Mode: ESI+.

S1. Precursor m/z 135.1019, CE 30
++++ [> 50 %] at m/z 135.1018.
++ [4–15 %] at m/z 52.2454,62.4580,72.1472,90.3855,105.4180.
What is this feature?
Ion formula C6H15O3+; adduct and structure open. This scan alone may not settle the call. It comes off at 221 s.

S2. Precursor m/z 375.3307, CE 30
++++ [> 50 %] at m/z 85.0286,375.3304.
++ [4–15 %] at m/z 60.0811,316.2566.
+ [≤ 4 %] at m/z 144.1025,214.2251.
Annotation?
Small ions: 85.0286 C4H5O2+, 60.0811 C3H10N+. Possible markers: 85.0286 (the acylcarnitine marker). It comes off at 222 s.

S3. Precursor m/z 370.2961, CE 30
++++ [> 50 %] at m/z 85.0286 [C4H5O2+],370.2961 [C21H40NO4+ (precursor)].
++ [4–15 %] at m/z 60.0811 [C3H10N+],311.2224 [C18H31O4+].
+ [≤ 4 %] at m/z 69.0701,95.0859,97.0653,109.1015,121.1014,135.1171,144.1023,191.1800,209.1910.
Annotation?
Likely formula C21H40NO4 ([M]+, ion C21H40NO4+). Class: Fatty Acyls. It comes off at 222 s.

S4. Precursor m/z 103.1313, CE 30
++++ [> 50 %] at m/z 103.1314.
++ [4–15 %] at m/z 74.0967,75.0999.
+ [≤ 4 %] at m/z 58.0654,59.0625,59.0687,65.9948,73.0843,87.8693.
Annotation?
Ion formula C6H16N+; adduct and structure open. What was isolated is the M+1 isotope of that ion. It comes off at 223 s.

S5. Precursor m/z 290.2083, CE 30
++++ [> 50 %] at m/z 86.0966 [C5H12N+],132.1022 [C6H14NO2+].
+++ [15–50 %] at m/z 114.0553 [C5H8NO2+],181.0973,272.0928.
++ [4–15 %] at m/z 86.0604 [C4H8NO+],198.9080,227.1416,230.0808,242.2494,245.1500 [C11H21N2O4+].
+ [≤ 4 %] at m/z 54.9684,110.0067,111.9984,245.0972.
What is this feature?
Tentative composition C13H28N3O4+. It comes off at 223 s.

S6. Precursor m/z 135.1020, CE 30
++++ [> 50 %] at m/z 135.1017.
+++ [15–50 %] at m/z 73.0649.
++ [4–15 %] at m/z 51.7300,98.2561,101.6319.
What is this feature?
Ion formula C6H15O3+; adduct and structure open. This scan alone may not settle the call. It comes off at 224 s.

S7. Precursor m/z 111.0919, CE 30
++++ [> 50 %] at m/z 111.0919 [C6H11N2+ (precursor)].
+++ [15–50 %] at m/z 70.0654 [C4H8N+].
+ [≤ 4 %] at m/z 56.0501 [C3H6N+].
What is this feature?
Ion formula C6H11N2+; adduct and structure open. This scan alone may not settle the call. It comes off at 229 s.

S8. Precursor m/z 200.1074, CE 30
++++ [> 50 %] at m/z 121.0651 [C8H9O+],200.1078 [C13H14NO+ (precursor)].
+++ [15–50 %] at m/z 80.0496 [C5H6N+],105.0702 [C8H9+].
++ [4–15 %] at m/z 95.0493 [C6H7O+],141.0009,154.0863.
+ [≤ 4 %] at m/z 81.0700,93.0703,95.0859,158.0275,182.0819.
Best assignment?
Likely formula C13H14NO ([M]+, ion C13H14NO+). It comes off at 232 s.
Ranked candidates: 4-(2-pyridin-1-ium-1-ylethyl)phenolate, [O-]c1ccc(CC[n+]2ccccc2)cc1 as [M]+ (0.17); 1-phenyl-2-pyridin-1-ium-1-ylethanol, OC(C[n+]1ccccc1)c1ccccc1 as [M]+ (0.03); something else (0.80)

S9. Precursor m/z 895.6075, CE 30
++++ [> 50 %] at m/z 448.3067 [C26H42NO5+].
+++ [15–50 %] at m/z 309.2583 [C23H33+],355.2640 [C24H35O2+],430.2963 [C26H40NO4+].
++ [4–15 %] at m/z 145.1016 [C11H13+],337.2534 [C24H33O+],373.2744 [C24H37O3+],412.2849 [C26H38NO3+].
+ [≤ 4 %] at m/z 147.1169,149.1327,161.1328,163.1486,199.1485,201.1642,213.1649,215.1798,227.1443,227.1796,245.1548,255.1757,259.1697,319.2430.
Identity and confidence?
Tentative composition C52H83N2O10+. It comes off at 234 s.

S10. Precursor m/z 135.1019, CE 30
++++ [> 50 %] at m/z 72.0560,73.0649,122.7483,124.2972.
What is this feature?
Tentative composition C6H15O3+. This scan alone may not settle the call. It comes off at 235 s.

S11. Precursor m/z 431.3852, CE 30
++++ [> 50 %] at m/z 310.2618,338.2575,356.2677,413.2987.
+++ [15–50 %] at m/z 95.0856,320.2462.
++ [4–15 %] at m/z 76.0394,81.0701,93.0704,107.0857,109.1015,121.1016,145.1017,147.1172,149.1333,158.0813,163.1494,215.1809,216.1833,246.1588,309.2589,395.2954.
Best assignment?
Small ions: 158.0813 C7H12NO3+, 149.1333 C11H17+, 147.1172 C11H15+, 145.1017 C11H13+, 121.1016 C9H13+, 109.1015 C8H13+, 107.0857 C8H11+, 95.0856 C7H11+, 93.0704 C7H9+, 81.0701 C6H9+, 76.0394 C2H6NO2+. It comes off at 235 s.

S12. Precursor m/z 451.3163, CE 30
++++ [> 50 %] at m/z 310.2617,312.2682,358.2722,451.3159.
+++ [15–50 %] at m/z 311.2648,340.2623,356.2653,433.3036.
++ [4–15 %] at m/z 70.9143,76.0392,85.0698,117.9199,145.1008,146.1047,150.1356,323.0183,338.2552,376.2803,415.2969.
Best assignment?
Tentative composition C25H43N2O5+. This ion alone may not settle the call. It comes off at 236 s.

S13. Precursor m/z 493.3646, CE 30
++++ [> 50 %] at m/z 309.2584,448.3068 [C26H42NO5+].
+++ [15–50 %] at m/z 337.2532,355.2642,430.2964 [C26H40NO4+].
++ [4–15 %] at m/z 145.1017 [C11H13+],149.1330 [C11H17+],319.2433,373.2744 [C24H37O3+],412.2856 [C26H38NO3+].
+ [≤ 4 %] at m/z 76.0395,147.1175,159.1172,199.1496,201.1635,213.1649,215.1794,227.1435,227.1800,245.1545,255.1754,259.1698.
Best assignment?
Likely formula C28H45NO5 ([M+NH4]+, ion C28H49N2O5+). It comes off at 237 s.

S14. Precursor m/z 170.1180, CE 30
++++ [> 50 %] at m/z 81.0337 [C5H5O+].
+++ [15–50 %] at m/z 124.0761 [C7H10NO+],128.0710 [C6H10NO2+],152.0714,170.1173 [C9H16NO2+ (precursor)].
++ [4–15 %] at m/z 88.0757 [C4H10NO+],92.0494 [C6H6N+],93.0575,95.0493 [C6H7O+],153.0916 [C9H13O2+],155.0338.
+ [≤ 4 %] at m/z 69.0699,110.0603,125.0964,152.1070.
Best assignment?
Likely formula C9H15NO2 ([M+H]+, ion C9H16NO2+). The spectrum may be mixed. It comes off at 238 s.

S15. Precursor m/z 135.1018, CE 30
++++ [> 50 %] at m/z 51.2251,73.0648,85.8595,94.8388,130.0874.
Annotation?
Ion formula C6H15O3+; adduct and structure open. This scan alone may not settle the call. Some main peaks are unassigned, so the spectrum may be mixed. It comes off at 238 s.

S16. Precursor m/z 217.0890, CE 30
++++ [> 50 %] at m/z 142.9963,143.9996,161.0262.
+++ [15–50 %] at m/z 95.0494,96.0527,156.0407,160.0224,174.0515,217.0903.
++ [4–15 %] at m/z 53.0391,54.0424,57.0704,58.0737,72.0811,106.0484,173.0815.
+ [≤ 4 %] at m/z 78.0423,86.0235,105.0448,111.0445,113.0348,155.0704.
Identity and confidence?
Likely magnesium adduct ion: MgC4H16N3O4Na+. It comes off at 240 s.

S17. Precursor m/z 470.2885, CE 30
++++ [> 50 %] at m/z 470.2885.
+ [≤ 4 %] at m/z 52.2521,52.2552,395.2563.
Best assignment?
Tentative composition C26H41NNaO5+. This scan alone may not settle the call. It comes off at 242 s.

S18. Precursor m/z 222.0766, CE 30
++++ [> 50 %] at m/z 222.0765 [C11H12NO4+ (precursor)].
++ [4–15 %] at m/z 96.0445 [C5H6NO+],194.0817 [C10H12NO3+].
+ [≤ 4 %] at m/z 127.0391 [C6H7O3+].
What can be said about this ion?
Tentative composition C11H12NO4+. It comes off at 244 s.

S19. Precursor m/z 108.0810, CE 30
++++ [> 50 %] at m/z 108.0810 [C7H10N+ (precursor)].
+++ [15–50 %] at m/z 80.0496 [C5H6N+].
+ [≤ 4 %] at m/z 93.0577.
Best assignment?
Ion formula C7H10N+; adduct and structure open. It comes off at 246 s.

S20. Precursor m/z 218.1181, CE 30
++++ [> 50 %] at m/z 218.1181 [C13H16NO2+ (precursor)].
+ [≤ 4 %] at m/z 95.0494 [C6H7O+],107.0736 [C7H9N+•],162.0260,172.1134 [C12H14N+],190.1225 [C12H16NO+].
Identity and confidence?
Likely formula C13H15NO2 ([M+H]+, ion C13H16NO2+). It comes off at 247 s.
Ranked candidates for C13H15NO2 [M+H]+: Glutethimide, CCC1(c2ccccc2)CCC(=O)NC1=O (0.13); something else (0.87)

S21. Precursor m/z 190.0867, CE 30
++++ [> 50 %] at m/z 190.0867 [C11H12NO2+ (precursor)].
+++ [15–50 %] at m/z 81.0337 [C5H5O+].
+ [≤ 4 %] at m/z 58.9688,69.0337,95.0494,162.0922,162.9647.
What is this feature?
Tentative composition C11H12NO2+. May be an in-source fragment. It comes off at 248 s.

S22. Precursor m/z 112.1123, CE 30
++++ [> 50 %] at m/z 58.0655 [C3H8N+],112.1124 [C7H14N+ (precursor)].
+ [≤ 4 %] at m/z 84.0811.
Best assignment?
Ion formula C7H14N+; adduct and structure open. It comes off at 251 s.
Ranked candidates for C7H14N [M]+: 1,1-dimethyl-3,6-dihydro-2H-pyridin-1-ium, C[N+]1(C)CC=CCC1 (0.41); C=CC1CC[N+]1(C)C (in silico) (0.03); something else (0.56)

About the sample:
Source: Homo sapiens
Mass spectrometer: Thermo Q Exactive Plus Orbitrap
Time: time point 13
Method: HILIC, positive mode
Material: jejunum lumen supernatant
Sample metadata: factor: Time point 13
Project: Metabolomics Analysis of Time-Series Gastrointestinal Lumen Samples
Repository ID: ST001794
